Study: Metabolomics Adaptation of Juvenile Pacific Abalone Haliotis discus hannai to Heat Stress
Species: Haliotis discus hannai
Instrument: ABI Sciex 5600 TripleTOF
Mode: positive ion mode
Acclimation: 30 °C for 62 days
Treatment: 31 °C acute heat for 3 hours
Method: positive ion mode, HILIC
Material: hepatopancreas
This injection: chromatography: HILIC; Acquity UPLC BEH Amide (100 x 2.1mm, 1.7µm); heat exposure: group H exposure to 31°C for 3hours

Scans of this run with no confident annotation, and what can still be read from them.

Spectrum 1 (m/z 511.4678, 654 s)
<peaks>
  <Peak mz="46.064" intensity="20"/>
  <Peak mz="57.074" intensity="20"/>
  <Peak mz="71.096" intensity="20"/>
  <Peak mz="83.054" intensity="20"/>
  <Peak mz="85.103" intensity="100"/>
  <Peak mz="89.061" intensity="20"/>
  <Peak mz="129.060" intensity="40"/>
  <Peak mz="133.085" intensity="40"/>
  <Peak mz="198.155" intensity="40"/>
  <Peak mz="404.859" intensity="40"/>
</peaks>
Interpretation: Low-mass fragments fit 89.061 C4H9O2+, 85.103 C6H13+, 46.064 C2H8N+.

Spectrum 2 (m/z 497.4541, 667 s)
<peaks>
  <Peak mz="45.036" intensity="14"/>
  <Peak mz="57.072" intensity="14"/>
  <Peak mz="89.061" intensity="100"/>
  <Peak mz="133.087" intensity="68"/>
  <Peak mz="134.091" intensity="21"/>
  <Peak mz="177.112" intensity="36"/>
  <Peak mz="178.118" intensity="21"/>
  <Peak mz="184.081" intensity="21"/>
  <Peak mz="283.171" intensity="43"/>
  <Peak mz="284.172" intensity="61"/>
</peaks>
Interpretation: Tentative composition C31H61O4+. The call may need more than this one scan. Some main peaks are unassigned, so the spectrum may be mixed.

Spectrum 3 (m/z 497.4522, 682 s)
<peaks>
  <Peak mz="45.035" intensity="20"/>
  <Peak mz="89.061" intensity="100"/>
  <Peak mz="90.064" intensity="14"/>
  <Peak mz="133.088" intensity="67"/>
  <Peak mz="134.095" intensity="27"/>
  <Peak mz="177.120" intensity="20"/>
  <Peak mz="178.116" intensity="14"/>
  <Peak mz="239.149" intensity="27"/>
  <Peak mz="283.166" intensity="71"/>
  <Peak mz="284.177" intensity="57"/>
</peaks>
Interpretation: Low-mass fragments fit 89.061 C4H9O2+, 45.035 C2H5O+.

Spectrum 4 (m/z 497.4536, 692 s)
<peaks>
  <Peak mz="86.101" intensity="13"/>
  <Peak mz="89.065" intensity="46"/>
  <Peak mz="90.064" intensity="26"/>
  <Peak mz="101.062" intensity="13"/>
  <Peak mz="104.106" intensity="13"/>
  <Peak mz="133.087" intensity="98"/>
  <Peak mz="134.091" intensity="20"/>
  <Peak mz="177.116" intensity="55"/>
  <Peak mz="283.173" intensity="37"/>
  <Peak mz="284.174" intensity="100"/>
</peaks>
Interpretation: Low-mass fragments fit 101.062 C5H9O2+.

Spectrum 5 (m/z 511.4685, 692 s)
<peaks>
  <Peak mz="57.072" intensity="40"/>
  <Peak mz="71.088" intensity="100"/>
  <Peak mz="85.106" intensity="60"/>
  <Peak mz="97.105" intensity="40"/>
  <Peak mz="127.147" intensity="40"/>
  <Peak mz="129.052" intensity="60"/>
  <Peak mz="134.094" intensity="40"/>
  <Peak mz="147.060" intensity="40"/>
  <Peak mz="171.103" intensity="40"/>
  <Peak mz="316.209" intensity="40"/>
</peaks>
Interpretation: Low-mass fragments fit 71.088 C5H11+.

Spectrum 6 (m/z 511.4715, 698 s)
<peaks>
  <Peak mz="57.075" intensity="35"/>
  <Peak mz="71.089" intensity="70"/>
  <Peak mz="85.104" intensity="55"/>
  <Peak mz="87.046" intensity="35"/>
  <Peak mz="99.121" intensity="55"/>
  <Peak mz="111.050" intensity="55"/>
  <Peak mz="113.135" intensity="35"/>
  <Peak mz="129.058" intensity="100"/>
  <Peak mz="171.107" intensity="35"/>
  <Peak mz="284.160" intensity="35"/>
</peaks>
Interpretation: Low-mass fragments fit 113.135 C8H17+.
